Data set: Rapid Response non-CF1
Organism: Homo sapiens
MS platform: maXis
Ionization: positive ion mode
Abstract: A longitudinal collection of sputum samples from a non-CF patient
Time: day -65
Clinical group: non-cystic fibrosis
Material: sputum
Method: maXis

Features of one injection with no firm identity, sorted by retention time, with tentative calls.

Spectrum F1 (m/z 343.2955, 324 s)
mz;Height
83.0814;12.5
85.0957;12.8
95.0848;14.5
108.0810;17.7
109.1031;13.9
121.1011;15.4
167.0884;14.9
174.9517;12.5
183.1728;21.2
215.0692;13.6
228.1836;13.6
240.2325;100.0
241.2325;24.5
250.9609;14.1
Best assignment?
Composition C19H39N2O3+; not identified further.

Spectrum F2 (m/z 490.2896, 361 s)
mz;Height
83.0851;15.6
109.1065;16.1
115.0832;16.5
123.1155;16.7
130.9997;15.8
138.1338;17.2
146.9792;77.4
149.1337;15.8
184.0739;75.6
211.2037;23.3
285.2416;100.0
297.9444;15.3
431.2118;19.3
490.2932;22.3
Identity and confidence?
Tentatively the lipid LPC 14:0 (C22H46NO7P, [M+Na]+).

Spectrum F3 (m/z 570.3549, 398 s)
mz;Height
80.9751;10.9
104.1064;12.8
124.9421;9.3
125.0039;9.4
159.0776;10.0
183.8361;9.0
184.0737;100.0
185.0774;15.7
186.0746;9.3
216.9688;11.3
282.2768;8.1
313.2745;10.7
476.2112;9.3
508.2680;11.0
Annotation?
Tentative composition C30H53NO7P+. Likely class: Glycerophospholipids.
Fragment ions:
  313.2745: C19H37O3+
  104.1064: C5H14NO+

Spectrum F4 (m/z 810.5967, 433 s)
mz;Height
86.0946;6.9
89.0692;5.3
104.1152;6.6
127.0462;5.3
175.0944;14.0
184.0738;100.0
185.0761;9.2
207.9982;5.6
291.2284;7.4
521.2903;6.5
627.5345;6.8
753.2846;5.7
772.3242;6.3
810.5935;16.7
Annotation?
Likely the lipid PC 38:4 (C46H84NO8P, [M+H]+).
Fragment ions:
  810.5935: precursor
  627.5345: C41H71O4+

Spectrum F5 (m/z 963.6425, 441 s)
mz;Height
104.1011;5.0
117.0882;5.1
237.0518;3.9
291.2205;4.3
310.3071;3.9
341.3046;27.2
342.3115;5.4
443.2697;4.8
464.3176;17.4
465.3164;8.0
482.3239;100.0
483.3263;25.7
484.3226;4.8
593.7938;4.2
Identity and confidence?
Composition C46H97N2O14P2+; not identified further. A better scan would help confirm this.
Fragment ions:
  341.3046: C21H41O3+

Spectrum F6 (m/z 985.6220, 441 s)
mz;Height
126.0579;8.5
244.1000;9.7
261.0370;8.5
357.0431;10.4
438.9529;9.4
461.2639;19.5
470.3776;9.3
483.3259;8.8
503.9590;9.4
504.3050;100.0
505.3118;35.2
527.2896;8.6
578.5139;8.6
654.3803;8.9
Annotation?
Tentatively the lipid LPE 18:0 (C23H48NO7P, [2M+Na]+). Another ion of the same compound would help confirm this.

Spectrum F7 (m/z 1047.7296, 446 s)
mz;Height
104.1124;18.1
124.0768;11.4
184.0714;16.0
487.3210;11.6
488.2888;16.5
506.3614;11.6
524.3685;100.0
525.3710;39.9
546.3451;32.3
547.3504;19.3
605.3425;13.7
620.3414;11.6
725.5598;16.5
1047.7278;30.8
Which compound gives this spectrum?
Tentative composition C52H109N2O14P2+. Another ion of the same compound would help confirm this. Some main peaks are unassigned, so the spectrum may be mixed.

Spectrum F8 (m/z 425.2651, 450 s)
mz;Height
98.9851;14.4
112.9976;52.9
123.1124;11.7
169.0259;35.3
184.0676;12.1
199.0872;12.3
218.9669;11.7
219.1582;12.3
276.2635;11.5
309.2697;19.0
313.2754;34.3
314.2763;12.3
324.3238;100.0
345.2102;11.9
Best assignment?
Tentative composition C20H42O7P+. Some main peaks are unassigned, so the spectrum may be mixed.

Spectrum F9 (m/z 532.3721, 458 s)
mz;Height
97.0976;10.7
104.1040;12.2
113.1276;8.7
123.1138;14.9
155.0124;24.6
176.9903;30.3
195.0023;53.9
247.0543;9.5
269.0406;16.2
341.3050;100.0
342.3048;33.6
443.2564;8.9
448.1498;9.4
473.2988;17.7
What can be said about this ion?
Tentative composition C26H56NNaO6P+. Another ion of the same compound would help confirm this.
Fragment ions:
  473.2988: C23H47NaO6P+ loss of C3H9N
  341.3050: C21H41O3+
  195.0023: C3H9NaO6P+

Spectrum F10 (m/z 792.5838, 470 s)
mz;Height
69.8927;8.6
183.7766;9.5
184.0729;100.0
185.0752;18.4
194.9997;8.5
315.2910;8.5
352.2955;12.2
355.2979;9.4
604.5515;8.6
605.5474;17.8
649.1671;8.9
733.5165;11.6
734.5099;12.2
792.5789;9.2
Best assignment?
Tentatively the lipid PC O-38:6 (C46H82NO7P, [M+H]+).
Fragment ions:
  734.5099: C42H73NO7P+ loss of C4H10
  733.5165: C43H74O7P+ loss of C3H9N
  605.5474: C39H73O4+
  355.2979: C25H39O+
  352.2955: C18H43NO3P+

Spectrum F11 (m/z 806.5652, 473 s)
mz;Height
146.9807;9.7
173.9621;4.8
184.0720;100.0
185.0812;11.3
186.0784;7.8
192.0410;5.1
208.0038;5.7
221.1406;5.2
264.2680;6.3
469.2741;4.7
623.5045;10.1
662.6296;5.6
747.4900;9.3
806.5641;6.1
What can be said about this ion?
Likely the lipid PC 38:6 (C46H80NO8P, [M+H]+).
Fragment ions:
  623.5045: C41H67O4+
  264.2680: C18H34N+
  192.0410: C6H11NO4P+
  185.0812: C9H13O4+

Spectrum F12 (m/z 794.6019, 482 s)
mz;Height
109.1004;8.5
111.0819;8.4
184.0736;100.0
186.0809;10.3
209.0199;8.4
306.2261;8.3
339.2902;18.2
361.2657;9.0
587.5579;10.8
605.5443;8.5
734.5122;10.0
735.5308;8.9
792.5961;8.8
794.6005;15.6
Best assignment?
Likely the lipid PC O-38:5 (C46H84NO7P, [M+H]+).
Fragment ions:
  735.5308: C43H76O7P+ loss of C3H9N
  339.2902: C21H39O3+
  209.0199: C6H10O6P+
  109.1004: C8H13+

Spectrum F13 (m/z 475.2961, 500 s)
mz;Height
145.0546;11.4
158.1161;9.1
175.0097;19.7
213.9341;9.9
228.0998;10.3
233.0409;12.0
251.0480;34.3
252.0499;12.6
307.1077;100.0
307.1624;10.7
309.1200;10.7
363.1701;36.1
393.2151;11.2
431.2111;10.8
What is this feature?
Tentative composition C28H44O4P+. A better scan would help confirm this.

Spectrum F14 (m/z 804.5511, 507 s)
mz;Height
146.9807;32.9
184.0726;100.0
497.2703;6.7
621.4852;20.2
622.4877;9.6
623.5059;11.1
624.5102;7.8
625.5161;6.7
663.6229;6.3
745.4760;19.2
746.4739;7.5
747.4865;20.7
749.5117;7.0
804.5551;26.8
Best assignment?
Tentative composition C46H79NO8P+. A better scan would help confirm this.
Fragment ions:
  804.5551: precursor
  749.5117: C43H74O8P+ loss of C3H5N
  747.4865: C42H70NO8P+•
  746.4739: C42H69NO8P+ loss of C4H10
  745.4760: C43H70O8P+ loss of C3H9N

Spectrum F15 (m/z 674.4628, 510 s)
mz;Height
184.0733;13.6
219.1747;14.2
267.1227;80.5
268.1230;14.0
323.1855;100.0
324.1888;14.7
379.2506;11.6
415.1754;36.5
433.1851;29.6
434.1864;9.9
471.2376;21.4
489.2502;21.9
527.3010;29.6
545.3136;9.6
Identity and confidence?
[M+NH4]+ of C39H60O8, probably CC(C)(C)c1cc(CCC(=O)OCC(CO)(CO)COC(=O)CCc2cc(C(C)(C)C)c(O)c(C(C)(C)C)c2)cc(C(C)(C)C)c1O.
Fragment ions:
  489.2502: C27H37O8+
  433.1851: C23H29O8+
  379.2506: C25H33NO2+•
  323.1855: C18H27O5+
  268.1230: C21H16+•
  267.1227: C14H19O5+
  219.1747: C15H23O+
Possible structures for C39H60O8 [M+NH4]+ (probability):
  CC(C)(C)c1cc(CCC(=O)OCC(CO)(CO)COC(=O)CCc2cc(C(C)(C)C)c(O)c(C(C)(C)C)c2)cc(C(C)(C)C)c1O 77%
  other 23%

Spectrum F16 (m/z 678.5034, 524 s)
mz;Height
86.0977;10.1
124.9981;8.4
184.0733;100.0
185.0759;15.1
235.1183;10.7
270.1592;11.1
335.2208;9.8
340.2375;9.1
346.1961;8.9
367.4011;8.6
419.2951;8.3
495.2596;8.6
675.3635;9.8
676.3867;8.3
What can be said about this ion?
Likely the lipid PC 28:0 (C36H72NO8P, [M+H]+).
Fragment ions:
  335.2208: C20H31O4+

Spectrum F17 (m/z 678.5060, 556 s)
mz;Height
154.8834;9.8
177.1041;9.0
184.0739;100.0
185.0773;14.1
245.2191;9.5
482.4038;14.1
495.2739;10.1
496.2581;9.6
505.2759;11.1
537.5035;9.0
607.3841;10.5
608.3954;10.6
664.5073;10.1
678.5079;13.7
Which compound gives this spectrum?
Likely the lipid PC 28:0 (C36H72NO8P, [M+H]+).

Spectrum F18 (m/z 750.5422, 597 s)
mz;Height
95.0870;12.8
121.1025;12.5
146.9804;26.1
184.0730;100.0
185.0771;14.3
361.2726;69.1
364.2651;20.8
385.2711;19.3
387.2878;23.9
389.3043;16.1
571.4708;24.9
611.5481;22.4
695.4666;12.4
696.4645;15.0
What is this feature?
Likely formula C43H78NO8P ([M+H-H2O]+, ion C43H77NO7P+).
Fragment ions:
  571.4708: C37H63O4+
  389.3043: C25H41O3+
  387.2878: C25H39O3+
  364.2651: C25H34NO+
  361.2726: C23H37O3+

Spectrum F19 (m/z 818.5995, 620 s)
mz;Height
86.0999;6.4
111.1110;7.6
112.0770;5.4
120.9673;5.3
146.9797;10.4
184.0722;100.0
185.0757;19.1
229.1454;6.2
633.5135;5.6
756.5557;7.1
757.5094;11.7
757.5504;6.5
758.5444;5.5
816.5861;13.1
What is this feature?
Likely the lipid PC O-40:7 (C48H84NO7P, [M+H]+).
Fragment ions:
  758.5444: C45H77NO6P+ loss of C3H8O
  757.5504: C46H78O6P+ loss of C2H7NO

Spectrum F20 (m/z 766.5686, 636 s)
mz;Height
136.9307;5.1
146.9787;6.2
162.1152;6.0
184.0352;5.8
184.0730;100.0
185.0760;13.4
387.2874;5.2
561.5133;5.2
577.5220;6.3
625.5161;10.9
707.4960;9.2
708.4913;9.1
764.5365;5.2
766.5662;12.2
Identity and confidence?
Tentative composition C44H81NO7P+. Likely class: Glycerophospholipids.
Fragment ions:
  766.5662: precursor
  708.4913: C40H71NO7P+ loss of C4H10
  707.4960: C41H72O7P+ loss of C3H9N
  387.2874: C25H39O3+

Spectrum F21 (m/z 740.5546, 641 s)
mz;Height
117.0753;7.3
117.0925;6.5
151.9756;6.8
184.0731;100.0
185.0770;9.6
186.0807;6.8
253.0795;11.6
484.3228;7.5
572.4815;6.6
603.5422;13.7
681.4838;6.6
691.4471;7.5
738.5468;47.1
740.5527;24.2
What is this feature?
Likely the lipid PC O-34:4 (C42H78NO7P, [M+H]+).
Fragment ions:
  681.4838: C39H70O7P+ loss of C3H9N

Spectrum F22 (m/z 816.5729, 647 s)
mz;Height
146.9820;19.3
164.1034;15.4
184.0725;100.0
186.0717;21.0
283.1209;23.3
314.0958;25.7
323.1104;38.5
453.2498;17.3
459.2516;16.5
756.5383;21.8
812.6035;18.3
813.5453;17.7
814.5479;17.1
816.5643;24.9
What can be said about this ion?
Tentatively the lipid PC 36:3;O2 (C44H82NO10P, [M+H]+).
Fragment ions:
  816.5643: precursor
  459.2516: C23H40O7P+
  283.1209: C17H17NO3+•

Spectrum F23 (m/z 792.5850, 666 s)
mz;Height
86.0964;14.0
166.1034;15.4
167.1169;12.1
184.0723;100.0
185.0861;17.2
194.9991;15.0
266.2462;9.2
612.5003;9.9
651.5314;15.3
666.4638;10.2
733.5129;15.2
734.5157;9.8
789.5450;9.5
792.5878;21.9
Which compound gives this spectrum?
Tentatively the lipid PC O-38:6 (C46H82NO7P, [M+H]+).
Fragment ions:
  792.5878: precursor
  733.5129: C43H74O7P+ loss of C3H9N
  666.4638: C38H67O7P+•
  612.5003: C39H66NO4+
  266.2462: C17H32NO+
  86.0964: C5H12N+

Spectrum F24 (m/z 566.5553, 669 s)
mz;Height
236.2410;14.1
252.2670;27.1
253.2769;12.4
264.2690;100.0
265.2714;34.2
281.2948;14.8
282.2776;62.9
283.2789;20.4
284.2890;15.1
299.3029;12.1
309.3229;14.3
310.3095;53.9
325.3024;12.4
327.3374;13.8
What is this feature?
Tentative composition C36H72NO3+. A better scan would help confirm this.
Fragment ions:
  310.3095: C20H40NO+
  282.2776: C18H36NO+
  264.2690: C18H34N+
  252.2670: C17H34N+

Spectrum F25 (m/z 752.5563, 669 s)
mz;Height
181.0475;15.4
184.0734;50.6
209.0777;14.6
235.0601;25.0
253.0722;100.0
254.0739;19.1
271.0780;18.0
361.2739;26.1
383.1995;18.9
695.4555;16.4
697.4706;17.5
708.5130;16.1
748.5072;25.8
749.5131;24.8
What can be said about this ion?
Tentative composition C43H79NO7P+.

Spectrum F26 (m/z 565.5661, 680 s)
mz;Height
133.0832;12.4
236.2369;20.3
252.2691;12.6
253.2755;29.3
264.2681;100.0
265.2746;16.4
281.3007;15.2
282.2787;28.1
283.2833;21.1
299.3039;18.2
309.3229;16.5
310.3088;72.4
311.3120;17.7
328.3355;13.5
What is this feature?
Tentative composition C36H73N2O2+. The call may need more than this one scan.
Fragment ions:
  310.3088: C20H40NO+
  299.3039: C18H39N2O+
  282.2787: C18H36NO+
  264.2681: C18H34N+
  252.2691: C17H34N+
  236.2369: C16H30N+
Possible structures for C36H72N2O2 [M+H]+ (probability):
  N-[2-(hexadecanoylamino)ethyl]octadecanamide, CCCCCCCCCCCCCCCCCC(=O)NCCNC(=O)CCCCCCCCCCCCCCC 8%
  CCCCCCCCCCCCCCCC(=O)NCCN(CC)C(=O)CCCCCCCCCCCCCCC (in silico) 4%
  other 88%

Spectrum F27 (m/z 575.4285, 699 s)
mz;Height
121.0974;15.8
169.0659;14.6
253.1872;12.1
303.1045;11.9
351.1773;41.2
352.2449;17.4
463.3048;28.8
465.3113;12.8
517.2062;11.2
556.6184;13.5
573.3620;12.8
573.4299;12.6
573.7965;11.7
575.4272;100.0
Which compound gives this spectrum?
Tentative composition C33H60NaO6+.

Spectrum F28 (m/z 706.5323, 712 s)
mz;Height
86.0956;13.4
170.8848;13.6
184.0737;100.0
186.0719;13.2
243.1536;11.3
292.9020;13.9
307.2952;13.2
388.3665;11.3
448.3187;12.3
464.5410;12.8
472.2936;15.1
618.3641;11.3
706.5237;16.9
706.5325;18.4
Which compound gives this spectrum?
Tentatively the lipid PC 30:0 (C38H76NO8P, [M+H]+).
Fragment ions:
  706.5325: precursor
  448.3187: C23H47NO5P+
  86.0956: C5H12N+

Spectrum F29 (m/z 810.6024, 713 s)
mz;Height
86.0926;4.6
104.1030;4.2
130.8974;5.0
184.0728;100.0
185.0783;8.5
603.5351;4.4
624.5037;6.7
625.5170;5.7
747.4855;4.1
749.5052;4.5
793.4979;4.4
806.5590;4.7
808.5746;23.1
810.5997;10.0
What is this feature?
Likely formula C46H84NO8P ([M+H]+, ion C46H85NO8P+). Likely class: Glycerophospholipids.
Fragment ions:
  810.5997: precursor
  603.5351: C39H71O4+
